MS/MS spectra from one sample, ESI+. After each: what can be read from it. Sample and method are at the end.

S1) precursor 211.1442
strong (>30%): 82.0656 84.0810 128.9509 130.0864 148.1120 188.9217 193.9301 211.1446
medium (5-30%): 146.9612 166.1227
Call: Best ion formula, uncertain: C11H19N2O2+. A better scan would help confirm this. RT 1.8 min.

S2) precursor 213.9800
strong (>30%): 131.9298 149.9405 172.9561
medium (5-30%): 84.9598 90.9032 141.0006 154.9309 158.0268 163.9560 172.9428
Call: Likely inorganic or metal-containing ion. RT 1.9 min.

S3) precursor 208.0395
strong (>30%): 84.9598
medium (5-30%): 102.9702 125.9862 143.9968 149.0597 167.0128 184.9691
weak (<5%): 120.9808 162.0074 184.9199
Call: Likely calcium adduct ion: CaC7H10N3O2+. RT 1.9 min.

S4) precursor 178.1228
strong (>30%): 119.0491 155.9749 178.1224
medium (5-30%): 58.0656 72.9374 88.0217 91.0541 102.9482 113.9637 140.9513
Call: Ion formula C11H16NO+; adduct and structure open. Much of the strong signal is not assigned to this ion. RT 1.9 min.

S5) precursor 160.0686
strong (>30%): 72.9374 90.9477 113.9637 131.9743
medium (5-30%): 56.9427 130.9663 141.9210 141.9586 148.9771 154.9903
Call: Likely inorganic or metal-containing ion. RT 1.9 min.

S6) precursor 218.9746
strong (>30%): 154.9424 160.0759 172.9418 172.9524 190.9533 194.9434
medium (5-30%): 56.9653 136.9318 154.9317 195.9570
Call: Likely inorganic or metal-containing ion. RT 1.9 min.

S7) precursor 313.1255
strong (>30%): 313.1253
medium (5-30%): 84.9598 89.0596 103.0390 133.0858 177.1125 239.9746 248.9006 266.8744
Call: Fragments with one fitting formula: 133.0858 C6H13O3+, 103.0390 C4H7O3+, 89.0596 C4H9O2+. Possible markers: 133.0858 (polyethylene glycol unit), 89.0596 (polyethylene glycol unit). RT 1.9 min.

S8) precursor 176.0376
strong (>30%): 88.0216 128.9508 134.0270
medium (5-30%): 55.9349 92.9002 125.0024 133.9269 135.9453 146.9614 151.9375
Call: Tentatively CC(=O)N1CSCC1C(=O)O (C6H9NO3S, [M+H]+). Much of the strong signal is not assigned to this ion. RT 2.0 min.

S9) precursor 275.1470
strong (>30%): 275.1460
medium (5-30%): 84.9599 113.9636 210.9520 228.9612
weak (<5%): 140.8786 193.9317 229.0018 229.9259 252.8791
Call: Ion formula C11H24NaO6+; adduct and structure open. This ion alone may not settle the call. RT 2.0 min.

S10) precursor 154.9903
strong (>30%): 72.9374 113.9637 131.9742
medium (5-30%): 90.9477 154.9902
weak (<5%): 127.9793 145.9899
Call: Likely inorganic or metal-containing ion. RT 2.0 min.

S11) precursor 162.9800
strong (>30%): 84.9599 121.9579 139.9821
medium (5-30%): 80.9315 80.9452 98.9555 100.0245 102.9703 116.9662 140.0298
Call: Likely inorganic or metal-containing ion. RT 2.0 min.

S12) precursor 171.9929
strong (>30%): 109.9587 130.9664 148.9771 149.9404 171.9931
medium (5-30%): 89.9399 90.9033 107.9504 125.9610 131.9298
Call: Likely inorganic or metal-containing ion. RT 2.0 min.

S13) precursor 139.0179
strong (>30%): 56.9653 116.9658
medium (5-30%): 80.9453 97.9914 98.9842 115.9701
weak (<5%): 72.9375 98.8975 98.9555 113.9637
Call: Likely inorganic or metal-containing ion. RT 2.0 min.

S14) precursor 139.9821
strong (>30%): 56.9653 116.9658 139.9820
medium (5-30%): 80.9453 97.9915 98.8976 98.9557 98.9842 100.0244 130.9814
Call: Likely inorganic or metal-containing ion. RT 2.1 min.

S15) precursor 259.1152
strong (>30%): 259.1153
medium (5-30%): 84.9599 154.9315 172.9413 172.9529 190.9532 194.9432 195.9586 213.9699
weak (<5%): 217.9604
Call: Likely inorganic or metal-containing ion. A better scan would help confirm this. RT 2.1 min.

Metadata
Species: Mus musculus
Instrument: Q Exactive
Study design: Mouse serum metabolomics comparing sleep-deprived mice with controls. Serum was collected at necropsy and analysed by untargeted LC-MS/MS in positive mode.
Sample: treatment: sleep deprivation; extract: methanol-water (4:1); strain: C57BL/6N; material: serum; method: C18 reverse phase, positive mode, Q Exactive
Dataset: ONR Primary - plasma
